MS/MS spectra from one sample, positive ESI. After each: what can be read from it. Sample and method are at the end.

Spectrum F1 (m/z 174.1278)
major (above 40% of base peak): 174.1277 [precursor]
moderate (10-40%): 111.0557 132.0808 [C9H10N+ (C3H6 lost)]
minor (below 10%): 92.0373 118.0657 [C8H8N+ (C4H8 lost)] 118.0737 131.0731 132.0559 133.0638 133.0735 134.0711 144.0813 [C10H10N+ (C2H6 lost)] 145.0886 [C10H11N+•] 146.0967 [C10H12N+ (C2H4 lost)] 147.0671 150.9768 158.0967 [C11H12N+ (CH4 lost)] 159.0659 159.1043 [C11H13N+•] 169.0345
Call: [M+H]+ of C12H15N, probably 2,2,4-Trimethyl-1,2-dihydroquinoline, CC1=CC(C)(C)Nc2ccccc21. Observed at 683 s.
Structure candidates for C12H15N [M+H]+, most likely first: 2,2,4-Trimethyl-1,2-dihydroquinoline, CC1=CC(C)(C)Nc2ccccc21: 0.84 | not listed: 0.16

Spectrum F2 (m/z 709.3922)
major (above 40% of base peak): 691.3813 [C39H56NaO9+ (H2O lost)] 709.3910 [precursor]
minor (below 10%): 113.1370 148.9090 303.3178 370.1907 388.7657 485.0133 579.1987 673.3661
Call: Likely formula C39H58O10 ([M+Na]+, ion C39H58NaO10+). This scan alone may not settle the call. Observed at 690 s.

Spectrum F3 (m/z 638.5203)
major (above 40% of base peak): 89.0602 133.0861
moderate (10-40%): 57.0706 [C4H9+] 69.0705 [C5H9+] 83.0861 [C6H11+] 95.0859 [C7H11+] 97.1016 [C7H13+] 111.1173 [C8H15+]
minor (below 10%): 55.0549 [C4H7+] 67.0549 [C5H7+] 71.0860 [C5H11+] 73.0654 [C4H9O+] 74.0968 81.0705 [C6H9+] 85.1016 [C6H13+] 87.0444 [C4H7O2+] 107.0708 109.1015 [C8H13+] 117.0911 123.1168 125.1325 130.0861 177.1124 303.3149
Call: [M+NH4]+ of C34H68O9; a weak lead is CCCCCCCCC=CCCCCCCCCOCCOCCOCCOCCOCCOCCOCCOCCO or something close to it. Observed at 684 s.
Structure candidates for C34H68O9 [M+NH4]+, most likely first: CCCCCCCCC=CCCCCCCCCOCCOCCOCCOCCOCCOCCOCCOCCO: 0.53 | CCCCCCCCC=CCCCCCCCCC(O)COCCOCCOCCOCCOCCOCCOCCO: 0.06 | not listed: 0.41

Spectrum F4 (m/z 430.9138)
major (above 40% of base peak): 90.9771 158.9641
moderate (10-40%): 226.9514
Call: Probably not a sample metabolite as such: salt cluster ion, C6H6O12Na7+. Observed at 706 s.

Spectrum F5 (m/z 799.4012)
major (above 40% of base peak): 74.0970 [C4H12N+] 151.0754 [C9H11O2+]
moderate (10-40%): 57.0706 [C4H9+] 93.0704 [C7H9+] 95.0495 [C6H7O+] 95.0860 [C7H11+] 107.0859 [C8H11+] 109.0651 [C7H9O+] 109.1014 [C8H13+] 121.1014 [C9H13+] 123.0807 [C8H11O+] 135.0806 [C9H11O+] 137.0960 [C9H13O+] 145.1013 [C11H13+] 147.1170 [C11H15+] 161.0959 [C11H13O+] 163.1118 [C11H15O+] 179.1066 [C11H15O2+] 191.1061 [C12H15O2+] 340.0819 [C18H14NO6+] 352.0796 [C16H16O9+•] 406.1283 [C23H20NO6+]
minor (below 10%): 119.0859 [C9H11+] 133.1018 [C10H13+] 159.1167 [C12H15+] 173.1329 [C13H17+] 175.1119 [C12H15O+] 302.0666 [C15H12NO6+]
Call: Tentative composition C42H59N2O13+. Observed at 698 s.

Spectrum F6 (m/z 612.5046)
major (above 40% of base peak): 89.0602
moderate (10-40%): 57.0705 [C4H9+] 71.0861 [C5H11+] 85.1016 [C6H13+] 133.0860
minor (below 10%): 69.0704 73.0654 [C4H9O+] 74.0970 83.0861 [C6H11+] 87.0443 [C4H7O2+] 97.1017 [C7H13+] 107.0706 111.1170 117.0909 177.1122 224.0241
Call: [M+NH4]+ of C32H66O9; a weak lead is CCCCCCCCCCCCOCCOCCOCCOCCOCCOCCOCCOCCOCCCC or something close to it. Observed at 682 s.
Structure candidates for C32H66O9 [M+NH4]+, most likely first: CCCCCCCCCCCCOCCOCCOCCOCCOCCOCCOCCOCCOCCCC: 0.65 | CCCCCCCCCCCCCCCCOCCOCCOCCOCCOCCOCCOCCOCCO: 0.04 | not listed: 0.31

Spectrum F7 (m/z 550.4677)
major (above 40% of base peak): 89.0602
moderate (10-40%): 69.0705 [C5H9+] 83.0860 [C6H11+] 95.0859 [C7H11+] 97.1016 [C7H13+] 133.0860
minor (below 10%): 55.0549 [C4H7+] 57.0705 [C4H9+] 67.0548 [C5H7+] 71.0861 [C5H11+] 73.0655 [C4H9O+] 74.0968 81.0704 [C6H9+] 85.1017 [C6H13+] 87.0445 107.0708 109.1016 [C8H13+] 111.1172 [C8H15+] 123.1167 125.1326 177.1121 217.0118 283.1739
Call: [M+NH4]+ of C30H60O7; a weak lead is CCCCCCCCC=CCCCCCCCCOCCOCCOCCOCCOCCOCCO or something close to it. Likely class: Organooxygen compounds. Observed at 685 s.
Structure candidates for C30H60O7 [M+NH4]+, most likely first: CCCCCCCCC=CCCCCCCCCOCCOCCOCCOCCOCCOCCO: 0.63 | not listed: 0.37

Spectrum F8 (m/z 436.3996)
major (above 40% of base peak): 74.0970
moderate (10-40%): 216.7854 216.8117
minor (below 10%): 55.9007 57.0706 [C4H9+] 164.8205 303.3137 303.3470
Call: Ion formula C24H54NO5+; adduct and structure open. Likely class: Organooxygen compounds. This scan alone may not settle the call. Observed at 681 s.

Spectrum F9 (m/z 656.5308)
major (above 40% of base peak): 89.0602
moderate (10-40%): 57.0705 [C4H9+] 71.0861 [C5H11+] 74.0970 85.1015 [C6H13+] 133.0859
minor (below 10%): 55.0550 69.0706 [C5H9+] 73.0654 [C4H9O+] 83.0860 [C6H11+] 87.0446 [C4H7O2+] 97.1015 [C7H13+] 99.1172 111.1170 117.0912 [C6H13O2+] 177.1116 303.3199
Call: [M+NH4]+ of C34H70O10; probably CCCCCCCCCCCCCCCCOCCOCCOCCOCCOCCOCCOCCOCCOCCO or a near isomer. Observed at 681 s.
Structure candidates for C34H70O10 [M+NH4]+, most likely first: CCCCCCCCCCCCCCCCOCCOCCOCCOCCOCCOCCOCCOCCOCCO: 0.71 | not listed: 0.29

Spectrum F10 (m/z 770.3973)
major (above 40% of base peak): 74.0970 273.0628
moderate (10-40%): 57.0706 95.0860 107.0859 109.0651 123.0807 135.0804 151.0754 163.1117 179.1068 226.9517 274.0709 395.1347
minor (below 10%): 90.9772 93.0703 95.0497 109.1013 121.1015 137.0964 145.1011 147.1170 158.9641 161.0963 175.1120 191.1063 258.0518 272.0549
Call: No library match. No formula scored well. Small ions: 163.1117 C11H15O+, 151.0754 C9H11O2+, 147.1170 C11H15+, 145.1011 C11H13+, 137.0964 C9H13O+, 135.0804 C9H11O+, 123.0807 C8H11O+, 121.1015 C9H13+, 109.1013 C8H13+, 109.0651 C7H9O+, 107.0859 C8H11+, 95.0860 C7H11+, 95.0497 C6H7O+, 93.0703 C7H9+. Observed at 700 s.

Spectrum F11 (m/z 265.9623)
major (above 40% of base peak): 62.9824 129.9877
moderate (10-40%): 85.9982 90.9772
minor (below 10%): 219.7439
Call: Likely inorganic or metal-containing ion. Observed at 697 s.

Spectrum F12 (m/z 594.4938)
major (above 40% of base peak): 89.0602 133.0860
moderate (10-40%): 55.0549 [C4H7+] 57.0705 [C4H9+] 69.0705 [C5H9+] 81.0704 [C6H9+] 83.0861 [C6H11+] 97.1015 [C7H13+] 111.1172 [C8H15+]
minor (below 10%): 67.0548 [C5H7+] 71.0862 [C5H11+] 73.0654 [C4H9O+] 85.1017 [C6H13+] 87.0445 95.0860 [C7H11+] 109.1014 [C8H13+] 117.0915 123.1171 125.1326 130.0865 177.1121
Call: [M+NH4]+ of C32H64O8; a weak lead is CCCCCCCCC=CCCCCCCCCOCCOCCOCCOCCOCCOCCOCCO or something close to it. Observed at 684 s.
Structure candidates for C32H64O8 [M+NH4]+, most likely first: CCCCCCCCC=CCCCCCCCCOCCOCCOCCOCCOCCOCCOCCO: 0.61 | not listed: 0.39

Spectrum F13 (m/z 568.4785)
major (above 40% of base peak): 89.0602
moderate (10-40%): 57.0705 [C4H9+] 71.0861 [C5H11+] 85.1016 [C6H13+] 133.0860
minor (below 10%): 69.0705 73.0653 [C4H9O+] 74.0970 83.0859 87.0444 97.1015 [C7H13+] 99.1169 111.1168 113.1327 117.0910 130.0861 177.1121
Call: [M+NH4]+ of C30H62O8; a weak lead is CCCCCCCCCCCCCCCCOCCOCCOCCOCCOCCOCCOCCO or something close to it. Observed at 683 s.
Structure candidates for C30H62O8 [M+NH4]+, most likely first: CCCCCCCCCCCCCCCCOCCOCCOCCOCCOCCOCCOCCO: 0.66 | not listed: 0.34

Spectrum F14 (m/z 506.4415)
major (above 40% of base peak): 89.0602
moderate (10-40%): 57.0707 [C4H9+] 69.0705 [C5H9+] 74.0971 83.0861 [C6H11+] 95.0857 [C7H11+] 97.1015 [C7H13+] 133.0862
minor (below 10%): 55.0550 [C4H7+] 67.0548 [C5H7+] 71.0862 [C5H11+] 81.0705 [C6H9+] 85.1018 [C6H13+] 87.0445 107.0706 109.1017 111.1172 [C8H15+] 123.1168 151.0963 177.1120 195.1228 226.9004 239.1487 [C10H23O6+] 288.7752 303.3242
Call: [M+NH4]+ of C28H56O6; a weak lead is CCCCCCCCC=CCCCCCCCCOCCOCCOCCOCCOCCO or something close to it. Observed at 687 s.
Structure candidates for C28H56O6 [M+NH4]+, most likely first: CCCCCCCCC=CCCCCCCCCOCCOCCOCCOCCOCCO: 0.60 | not listed: 0.40

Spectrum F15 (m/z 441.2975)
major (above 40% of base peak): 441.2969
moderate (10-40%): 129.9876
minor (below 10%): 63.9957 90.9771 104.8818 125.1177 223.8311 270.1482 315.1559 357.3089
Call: Ion formula C26H42NaO4+; adduct and structure open. This scan alone may not settle the call. Observed at 707 s.

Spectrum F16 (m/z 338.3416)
major (above 40% of base peak): 57.0706 [C4H9+] 69.0705 [C5H9+] 71.0861 [C5H11+] 81.0704 [C6H9+] 83.0861 [C6H11+] 95.0860 [C7H11+] 97.1016 [C7H13+]
moderate (10-40%): 55.0549 [C4H7+] 67.0549 [C5H7+] 85.1017 [C6H13+] 86.0606 [C4H8NO+] 93.0704 [C7H9+] 97.0652 [C6H9O+] 100.0761 [C5H10NO+] 107.0859 [C8H11+] 109.1015 [C8H13+] 111.0807 [C7H11O+] 111.1171 [C8H15+] 114.0916 [C6H12NO+] 121.1014 [C9H13+] 123.1170 [C9H15+] 125.0963 [C8H13O+] 128.1071 [C7H14NO+] 135.1169 [C10H15+] 149.1326 [C11H17+] 303.3042 [C22H39+ (H2O + NH3 lost)] 321.3151 [C22H41O+ (NH3 lost)] 338.3416 [precursor]
Call: Likely formula C22H43NO ([M+H]+, ion C22H44NO+). Likely class: Fatty Acyls. Observed at 706 s.

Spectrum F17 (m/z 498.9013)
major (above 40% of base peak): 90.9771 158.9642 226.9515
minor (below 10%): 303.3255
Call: Probably not a sample metabolite as such: salt cluster ion, C7H3O10F6Na6+. Observed at 703 s.

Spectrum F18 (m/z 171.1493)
major (above 40% of base peak): 72.0450 [C3H6NO+ (C6H13N lost)] 89.0715 [C3H9N2O+ (C6H10 lost)] 171.1494 [precursor]
moderate (10-40%): 74.0606 [C3H8NO+ (C6H11N lost)] 83.0861 [C6H11+ (C3H8N2O lost)] 100.1121 [C6H14N+ (C3H5NO lost)]
minor (below 10%): 55.0549 [C4H7+] 62.9822 64.9361
Call: Likely formula C9H18N2O ([M+H]+, ion C9H19N2O+). Observed at 700 s.
Structure candidates for C9H18N2O [M+H]+, most likely first: 3-Cyclohexyl-1,1-dimethylurea, CN(C)C(=O)NC1CCCCC1: 0.15 | not listed: 0.85

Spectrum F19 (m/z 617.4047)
major (above 40% of base peak): 107.0859 [C8H11+] 125.0963 [C8H13O+] 149.0962 [C10H13O+]
moderate (10-40%): 57.0342 [C3H5O+] 81.0704 [C6H9+] 83.0861 [C6H11+] 85.0290 [C4H5O2+] 93.0703 [C7H9+] 95.0860 [C7H11+] 109.1016 [C8H13+] 111.0808 [C7H11O+] 117.0551 [C5H9O3+] 119.0858 [C9H11+] 121.0649 [C8H9O+] 121.1014 [C9H13+] 123.0807 [C8H11O+] 133.1013 [C10H13+] 137.0963 [C9H13O+] 139.0754 [C8H11O2+] 139.1118 [C9H15O+] 151.1117 [C10H15O+] 161.0962 [C11H13O+] 163.1116 [C11H15O+] 167.1067 [C10H15O2+] 177.1271 [C12H17O+] 189.1276 [C13H17O+] 217.1223 [C14H17O2+] 261.1845 [C17H25O2+]
Call: Tentative composition C36H57O8+. Observed at 689 s.

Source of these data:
MS platform: Q Exactive HF
Preparation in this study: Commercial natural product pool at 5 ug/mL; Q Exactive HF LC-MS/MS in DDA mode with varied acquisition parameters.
Sample: material: commercial natural products pool; dose: 5 ug/mL; method: DDA, Top 7
Dataset: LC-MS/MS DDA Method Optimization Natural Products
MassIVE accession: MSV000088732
